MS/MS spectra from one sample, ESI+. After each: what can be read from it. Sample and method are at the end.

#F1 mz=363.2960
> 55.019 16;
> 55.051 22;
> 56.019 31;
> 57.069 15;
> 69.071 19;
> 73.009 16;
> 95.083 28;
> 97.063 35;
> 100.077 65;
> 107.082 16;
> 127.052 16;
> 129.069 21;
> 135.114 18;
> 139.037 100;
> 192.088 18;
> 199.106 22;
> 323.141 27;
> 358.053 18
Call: Fragments with one fitting formula: 100.077 C5H10NO+, 69.071 C5H9+, 57.069 C4H9+, 55.019 C3H3O+. RT 168 s.

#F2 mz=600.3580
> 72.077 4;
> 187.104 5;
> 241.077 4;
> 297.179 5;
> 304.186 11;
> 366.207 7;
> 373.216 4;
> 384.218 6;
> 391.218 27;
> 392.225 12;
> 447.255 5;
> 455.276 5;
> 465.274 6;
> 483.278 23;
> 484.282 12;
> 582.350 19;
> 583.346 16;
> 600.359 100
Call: Tentative composition C28H50N5O9+. Estimated probability 0.58. RT 115 s.
Ranked candidates for C28H49N5O9 [M+H]+: Stephensiolide A, CCCCCCCC(=O)NC1C(=O)NC(CO)C(=O)NC(CO)C(=O)NC(C(C)C)C(=O)NC(C(C)C)C(=O)OC1C 29% | something else 71%
Annotated peaks: 297.179 C15H25N2O4+ | 304.186 C13H26N3O5+ | 373.216 C14H33N2O9+ | 384.218 C16H34NO9+ | 447.255 C22H39O9+ (C6H11N5 lost) | 483.278 C23H39N4O7+ (C5H11NO2 lost) | 582.350 C28H48N5O8+ (H2O lost) | 600.359 C28H50N5O9+ precursor

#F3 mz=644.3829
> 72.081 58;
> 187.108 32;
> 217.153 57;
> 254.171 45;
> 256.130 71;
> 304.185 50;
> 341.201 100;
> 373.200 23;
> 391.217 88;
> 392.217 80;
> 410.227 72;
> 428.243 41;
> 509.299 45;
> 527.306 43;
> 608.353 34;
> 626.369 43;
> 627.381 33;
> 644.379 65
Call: Tentative composition C30H54N5O10+. Estimated probability 0.57. RT 114 s.
Annotated peaks: 72.081 C4H10N+ | 187.108 C8H15N2O3+ | 217.153 C10H21N2O3+ | 254.171 C9H24N3O5+ | 304.185 C13H26N3O5+ | 373.200 C17H29N2O7+ | 391.217 C16H31N4O7+ | 527.306 C25H43N4O8+ (C5H11NO2 lost) | 626.369 C30H52N5O9+ (H2O lost) | 644.379 C30H54N5O10+ precursor

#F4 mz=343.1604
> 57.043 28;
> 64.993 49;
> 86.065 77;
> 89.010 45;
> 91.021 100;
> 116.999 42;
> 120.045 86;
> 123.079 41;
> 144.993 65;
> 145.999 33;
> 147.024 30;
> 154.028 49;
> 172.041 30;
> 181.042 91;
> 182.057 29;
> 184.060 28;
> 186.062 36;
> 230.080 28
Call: Fragments with one fitting formula: 57.043 C2H5N2+. RT 91 s.

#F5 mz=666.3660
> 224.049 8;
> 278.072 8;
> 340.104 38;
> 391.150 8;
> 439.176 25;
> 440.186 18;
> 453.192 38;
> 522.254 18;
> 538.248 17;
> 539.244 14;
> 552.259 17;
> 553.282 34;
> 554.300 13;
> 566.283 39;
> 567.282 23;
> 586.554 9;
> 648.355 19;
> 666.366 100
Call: Mass differences fit H2O to 648.355. RT 112 s.

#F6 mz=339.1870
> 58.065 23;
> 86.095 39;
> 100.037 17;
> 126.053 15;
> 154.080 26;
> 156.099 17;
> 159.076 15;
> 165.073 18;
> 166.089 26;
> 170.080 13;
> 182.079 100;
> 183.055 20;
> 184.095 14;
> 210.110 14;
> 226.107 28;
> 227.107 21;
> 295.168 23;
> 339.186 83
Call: Fragments with one fitting formula: 86.095 C5H12N+, 58.065 C3H8N+. RT 85 s.

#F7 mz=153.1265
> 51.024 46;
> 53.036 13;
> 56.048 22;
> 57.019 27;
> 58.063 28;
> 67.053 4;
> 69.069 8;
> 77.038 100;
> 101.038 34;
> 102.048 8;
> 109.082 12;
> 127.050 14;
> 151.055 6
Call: C10H17O+; most likely C10H16O as [M+H]+. No structure assigned. RT 107 s.

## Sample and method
Sample origin: Antarctic bacteria
Mass spectrometer: Agilent QTOF
Run details: treatment: untreated control; medium: YEME
Title: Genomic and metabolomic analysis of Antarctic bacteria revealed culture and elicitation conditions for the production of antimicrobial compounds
